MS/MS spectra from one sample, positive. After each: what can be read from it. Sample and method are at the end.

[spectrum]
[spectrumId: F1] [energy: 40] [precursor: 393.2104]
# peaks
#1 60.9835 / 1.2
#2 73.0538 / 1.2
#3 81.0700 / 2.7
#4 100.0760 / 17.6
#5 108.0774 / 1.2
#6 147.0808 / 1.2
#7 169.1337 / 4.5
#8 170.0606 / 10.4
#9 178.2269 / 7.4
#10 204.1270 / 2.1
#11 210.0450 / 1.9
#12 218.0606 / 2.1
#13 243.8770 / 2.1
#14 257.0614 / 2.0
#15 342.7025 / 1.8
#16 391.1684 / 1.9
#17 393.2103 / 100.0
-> Ion formula probably C16H34NaO9+. This ion alone may not settle the call.

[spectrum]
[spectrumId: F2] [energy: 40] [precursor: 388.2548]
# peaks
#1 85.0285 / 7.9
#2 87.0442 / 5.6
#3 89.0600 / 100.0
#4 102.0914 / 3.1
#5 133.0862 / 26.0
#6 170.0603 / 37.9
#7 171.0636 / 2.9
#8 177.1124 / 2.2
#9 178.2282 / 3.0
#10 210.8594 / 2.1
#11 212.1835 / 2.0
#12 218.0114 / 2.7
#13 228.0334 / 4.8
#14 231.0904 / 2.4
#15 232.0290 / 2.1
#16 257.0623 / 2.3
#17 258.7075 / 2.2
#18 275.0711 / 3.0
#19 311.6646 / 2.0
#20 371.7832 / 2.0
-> [M+NH4]+ of C16H34O9, probably Octaethylene glycol, OCCOCCOCCOCCOCCOCCOCCOCCO. (p = 0.85).
Ranked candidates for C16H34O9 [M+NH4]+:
- Octaethylene glycol, OCCOCCOCCOCCOCCOCCOCCOCCO (0.85)
- something else (0.15)

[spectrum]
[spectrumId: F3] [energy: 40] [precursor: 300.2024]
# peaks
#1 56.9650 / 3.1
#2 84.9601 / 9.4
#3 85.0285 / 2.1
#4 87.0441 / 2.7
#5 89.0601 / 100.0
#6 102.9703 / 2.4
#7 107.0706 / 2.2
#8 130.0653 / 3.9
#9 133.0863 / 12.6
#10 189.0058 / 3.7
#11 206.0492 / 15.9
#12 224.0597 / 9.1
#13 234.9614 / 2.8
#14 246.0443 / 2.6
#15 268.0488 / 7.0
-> [M+NH4]+ of C12H26O7, probably Hexaethylene glycol, OCCOCCOCCOCCOCCOCCO. Likely class: Organooxygen compounds. (p = 0.85).
Ranked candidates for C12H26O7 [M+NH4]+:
- Hexaethylene glycol, OCCOCCOCCOCCOCCOCCO (0.85)
- something else (0.15)

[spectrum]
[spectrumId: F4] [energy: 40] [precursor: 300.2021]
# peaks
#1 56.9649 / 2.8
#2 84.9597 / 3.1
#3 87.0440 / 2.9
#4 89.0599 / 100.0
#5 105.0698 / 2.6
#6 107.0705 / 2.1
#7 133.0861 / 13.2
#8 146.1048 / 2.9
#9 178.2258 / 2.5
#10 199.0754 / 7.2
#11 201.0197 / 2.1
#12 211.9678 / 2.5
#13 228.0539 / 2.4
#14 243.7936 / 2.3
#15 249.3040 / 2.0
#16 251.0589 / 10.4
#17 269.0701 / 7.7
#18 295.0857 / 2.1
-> Tentatively Hexaethylene glycol, OCCOCCOCCOCCOCCOCCO (C12H26O7, [M+NH4]+). This scan alone may not settle the call. (p = 0.52).
Ranked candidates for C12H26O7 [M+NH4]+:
- Hexaethylene glycol, OCCOCCOCCOCCOCCOCCO (0.52)
- something else (0.48)

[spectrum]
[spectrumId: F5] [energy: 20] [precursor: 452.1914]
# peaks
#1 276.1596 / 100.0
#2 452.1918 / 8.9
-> Losses from the precursor: C6H8O6 to 276.1596. Ion formula probably C22H30NO9+. This ion alone may not settle the call. (p = 0.86).

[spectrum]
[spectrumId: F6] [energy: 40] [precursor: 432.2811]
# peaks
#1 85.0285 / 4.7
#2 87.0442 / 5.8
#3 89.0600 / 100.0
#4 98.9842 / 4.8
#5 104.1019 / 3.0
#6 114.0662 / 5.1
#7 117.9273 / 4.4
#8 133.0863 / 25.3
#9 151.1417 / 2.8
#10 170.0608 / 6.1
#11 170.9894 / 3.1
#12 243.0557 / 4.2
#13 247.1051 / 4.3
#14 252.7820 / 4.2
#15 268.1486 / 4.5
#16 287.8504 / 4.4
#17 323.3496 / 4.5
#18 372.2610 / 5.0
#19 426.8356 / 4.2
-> Ion formula probably C18H42NO10+. This scan alone may not settle the call. (p = 0.69).

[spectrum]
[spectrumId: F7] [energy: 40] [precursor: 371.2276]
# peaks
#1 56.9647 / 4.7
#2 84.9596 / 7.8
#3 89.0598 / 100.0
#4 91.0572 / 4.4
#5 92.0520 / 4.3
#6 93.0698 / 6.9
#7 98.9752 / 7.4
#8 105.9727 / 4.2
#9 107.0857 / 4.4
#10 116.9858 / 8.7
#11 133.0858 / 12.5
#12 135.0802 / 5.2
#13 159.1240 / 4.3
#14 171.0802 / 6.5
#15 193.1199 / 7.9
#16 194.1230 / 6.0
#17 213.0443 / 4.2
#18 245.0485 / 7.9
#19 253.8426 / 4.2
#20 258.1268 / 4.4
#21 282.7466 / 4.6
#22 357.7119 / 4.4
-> Ion formula probably C16H35O9+. (p = 0.54).

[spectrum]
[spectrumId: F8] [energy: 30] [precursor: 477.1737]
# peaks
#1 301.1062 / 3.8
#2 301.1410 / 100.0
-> Losses from the precursor: C6H8O6 to 301.1410. C22H30NaO10+; most likely C22H30O10 as [M+Na]+. No structure assigned. (p = 0.87).

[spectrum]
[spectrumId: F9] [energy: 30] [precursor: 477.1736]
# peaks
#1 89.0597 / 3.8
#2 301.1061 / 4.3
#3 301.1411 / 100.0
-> Losses from the precursor: C6H8O6 to 301.1411. C22H30NaO10+; most likely C22H30O10 as [M+Na]+. No structure assigned. (p = 0.87).

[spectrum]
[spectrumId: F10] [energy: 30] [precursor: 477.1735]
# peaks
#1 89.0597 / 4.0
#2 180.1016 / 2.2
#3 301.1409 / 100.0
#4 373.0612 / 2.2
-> Losses from the precursor: C6H8O6 to 301.1409. C22H30NaO10+; most likely C22H30O10 as [M+Na]+. No structure assigned. (p = 0.87).

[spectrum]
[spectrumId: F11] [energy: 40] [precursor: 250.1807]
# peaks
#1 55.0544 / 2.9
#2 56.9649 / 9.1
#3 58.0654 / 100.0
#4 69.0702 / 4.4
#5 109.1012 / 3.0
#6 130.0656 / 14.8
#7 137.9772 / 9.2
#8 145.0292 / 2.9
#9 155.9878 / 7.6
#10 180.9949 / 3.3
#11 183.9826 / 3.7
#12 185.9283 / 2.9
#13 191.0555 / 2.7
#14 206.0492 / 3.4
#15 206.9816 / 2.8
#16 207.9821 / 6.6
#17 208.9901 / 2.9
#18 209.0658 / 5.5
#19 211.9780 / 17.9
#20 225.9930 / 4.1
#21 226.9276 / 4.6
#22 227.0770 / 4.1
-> C15H24NO2+; most likely C15H23NO2 as [M+H]+. No structure assigned. (p = 0.83).

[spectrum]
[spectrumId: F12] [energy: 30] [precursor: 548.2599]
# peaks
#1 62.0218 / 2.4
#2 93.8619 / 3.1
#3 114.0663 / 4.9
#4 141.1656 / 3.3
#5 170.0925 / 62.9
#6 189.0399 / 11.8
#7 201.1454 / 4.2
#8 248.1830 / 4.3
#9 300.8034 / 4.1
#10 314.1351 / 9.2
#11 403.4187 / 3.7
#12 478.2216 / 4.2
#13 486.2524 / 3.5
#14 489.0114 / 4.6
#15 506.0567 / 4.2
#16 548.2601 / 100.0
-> Fragments with one fitting formula: 170.0925 C7H12N3O2+, 114.0663 C4H8N3O+. No formula scored well. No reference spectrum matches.

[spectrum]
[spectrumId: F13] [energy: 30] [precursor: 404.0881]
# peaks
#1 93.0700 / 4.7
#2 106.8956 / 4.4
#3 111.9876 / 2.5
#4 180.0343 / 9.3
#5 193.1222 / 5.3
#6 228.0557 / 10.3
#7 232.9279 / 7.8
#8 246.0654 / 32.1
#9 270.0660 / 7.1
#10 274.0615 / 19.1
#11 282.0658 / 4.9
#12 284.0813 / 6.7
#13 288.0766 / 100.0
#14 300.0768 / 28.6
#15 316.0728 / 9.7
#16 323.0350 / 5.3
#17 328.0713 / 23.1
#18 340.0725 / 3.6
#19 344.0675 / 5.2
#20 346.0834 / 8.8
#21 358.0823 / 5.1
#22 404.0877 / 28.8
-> Losses from the precursor: C6H8O6 to 228.0557. No formula scored well. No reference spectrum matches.

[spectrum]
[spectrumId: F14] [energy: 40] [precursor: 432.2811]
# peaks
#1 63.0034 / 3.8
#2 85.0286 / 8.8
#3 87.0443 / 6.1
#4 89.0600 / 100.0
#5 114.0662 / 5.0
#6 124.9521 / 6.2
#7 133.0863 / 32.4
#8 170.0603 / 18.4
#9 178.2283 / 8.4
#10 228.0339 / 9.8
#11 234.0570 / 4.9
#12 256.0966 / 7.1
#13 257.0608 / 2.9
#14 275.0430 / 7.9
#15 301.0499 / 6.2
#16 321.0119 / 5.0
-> Ion formula probably C18H42NO10+. This scan alone may not settle the call. (p = 0.69).

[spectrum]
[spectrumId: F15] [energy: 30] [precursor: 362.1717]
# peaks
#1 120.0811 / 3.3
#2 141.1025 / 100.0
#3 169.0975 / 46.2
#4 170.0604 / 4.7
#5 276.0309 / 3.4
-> C18H24N3O5+; most likely C18H23N3O5 as [M+H]+. No structure assigned. (p = 0.75).
Ranked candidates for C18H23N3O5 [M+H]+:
- CC(C)C1N=C(O)C(CC(=O)NC(Cc2ccccc2)C(=O)O)N=C1O (in silico) (0.14)
- something else (0.86)

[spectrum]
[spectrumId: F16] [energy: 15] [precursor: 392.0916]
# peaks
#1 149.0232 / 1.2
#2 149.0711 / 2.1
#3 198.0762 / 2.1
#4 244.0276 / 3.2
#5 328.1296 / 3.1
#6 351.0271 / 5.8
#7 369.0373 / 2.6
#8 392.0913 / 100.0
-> Ion formula probably C17H18N3O6S+. (p = 0.55).

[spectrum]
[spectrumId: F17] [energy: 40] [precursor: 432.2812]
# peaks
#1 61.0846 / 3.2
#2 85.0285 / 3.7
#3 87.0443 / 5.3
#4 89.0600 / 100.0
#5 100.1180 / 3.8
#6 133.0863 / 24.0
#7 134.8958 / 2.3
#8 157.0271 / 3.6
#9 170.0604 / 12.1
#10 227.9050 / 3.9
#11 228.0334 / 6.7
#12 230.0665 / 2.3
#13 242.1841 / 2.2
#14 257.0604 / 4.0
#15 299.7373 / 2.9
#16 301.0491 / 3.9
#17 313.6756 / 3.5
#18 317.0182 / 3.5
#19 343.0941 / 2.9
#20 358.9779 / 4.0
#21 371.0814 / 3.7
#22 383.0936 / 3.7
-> Ion formula probably C18H42NO10+. This scan alone may not settle the call. (p = 0.69).

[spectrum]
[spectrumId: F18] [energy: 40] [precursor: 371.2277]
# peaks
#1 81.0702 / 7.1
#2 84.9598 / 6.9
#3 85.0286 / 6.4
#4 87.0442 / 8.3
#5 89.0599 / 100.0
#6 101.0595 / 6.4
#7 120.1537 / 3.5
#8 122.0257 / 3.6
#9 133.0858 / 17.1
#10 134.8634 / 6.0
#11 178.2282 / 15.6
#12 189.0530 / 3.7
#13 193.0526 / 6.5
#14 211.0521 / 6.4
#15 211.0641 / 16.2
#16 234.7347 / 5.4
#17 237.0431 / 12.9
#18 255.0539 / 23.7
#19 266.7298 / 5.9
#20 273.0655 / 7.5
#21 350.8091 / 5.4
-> Tentatively Octaethylene glycol, OCCOCCOCCOCCOCCOCCOCCOCCO (C16H34O9, [M+H]+). (p = 0.60).
Ranked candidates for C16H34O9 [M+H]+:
- Octaethylene glycol, OCCOCCOCCOCCOCCOCCOCCOCCO (0.60)
- something else (0.40)

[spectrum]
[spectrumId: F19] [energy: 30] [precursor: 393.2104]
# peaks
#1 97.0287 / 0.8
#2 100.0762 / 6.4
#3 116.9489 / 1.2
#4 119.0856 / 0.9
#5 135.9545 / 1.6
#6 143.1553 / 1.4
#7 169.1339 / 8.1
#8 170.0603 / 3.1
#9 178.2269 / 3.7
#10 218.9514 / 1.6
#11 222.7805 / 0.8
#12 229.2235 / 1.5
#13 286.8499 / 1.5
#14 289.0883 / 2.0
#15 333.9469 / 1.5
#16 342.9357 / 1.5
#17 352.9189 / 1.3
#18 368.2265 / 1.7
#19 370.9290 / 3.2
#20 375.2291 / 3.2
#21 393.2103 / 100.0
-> Ion formula probably C16H34NaO9+. This ion alone may not settle the call.

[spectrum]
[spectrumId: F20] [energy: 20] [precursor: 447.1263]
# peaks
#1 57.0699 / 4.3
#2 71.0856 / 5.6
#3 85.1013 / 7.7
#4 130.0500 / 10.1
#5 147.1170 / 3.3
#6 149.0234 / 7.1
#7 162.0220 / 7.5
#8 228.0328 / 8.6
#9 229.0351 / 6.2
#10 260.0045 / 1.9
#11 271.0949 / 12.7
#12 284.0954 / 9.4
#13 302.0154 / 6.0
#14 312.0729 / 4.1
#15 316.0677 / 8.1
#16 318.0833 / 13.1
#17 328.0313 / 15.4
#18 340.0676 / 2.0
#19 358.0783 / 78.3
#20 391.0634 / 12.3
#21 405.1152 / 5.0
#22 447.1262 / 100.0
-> Losses from the precursor: C4H8 to 391.0634, C5H7NO3 to 318.0833, C6H8O6 to 271.0949. Fragments with one fitting formula: 130.0500 C5H8NO3+, 85.1013 C6H13+, 71.0856 C5H11+, 57.0699 C4H9+. Candidate ion formulas, none certain: C18H27N2O7S2+ (score 0.11, explains 94%). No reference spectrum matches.

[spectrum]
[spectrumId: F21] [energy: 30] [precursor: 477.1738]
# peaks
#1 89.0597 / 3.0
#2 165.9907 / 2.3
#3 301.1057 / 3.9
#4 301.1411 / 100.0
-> Losses from the precursor: C6H8O6 to 301.1411. C22H30NaO10+; most likely C22H30O10 as [M+Na]+. No structure assigned. (p = 0.86).

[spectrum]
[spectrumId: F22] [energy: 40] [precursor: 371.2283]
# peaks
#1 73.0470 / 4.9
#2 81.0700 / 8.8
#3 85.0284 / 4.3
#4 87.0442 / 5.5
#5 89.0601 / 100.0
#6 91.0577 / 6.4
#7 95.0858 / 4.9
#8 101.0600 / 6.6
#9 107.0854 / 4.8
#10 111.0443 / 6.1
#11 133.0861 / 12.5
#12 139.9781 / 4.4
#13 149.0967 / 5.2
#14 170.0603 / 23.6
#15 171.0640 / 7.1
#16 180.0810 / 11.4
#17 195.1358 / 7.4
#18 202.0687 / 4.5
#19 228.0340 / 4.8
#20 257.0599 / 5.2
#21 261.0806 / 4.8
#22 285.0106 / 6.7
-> Tentatively Octaethylene glycol, OCCOCCOCCOCCOCCOCCOCCOCCO (C16H34O9, [M+H]+). This scan alone may not settle the call. (p = 0.57).
Ranked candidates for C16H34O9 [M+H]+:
- Octaethylene glycol, OCCOCCOCCOCCOCCOCCOCCOCCO (0.57)
- something else (0.43)

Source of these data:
Source given for the study: Homo sapiens
Study: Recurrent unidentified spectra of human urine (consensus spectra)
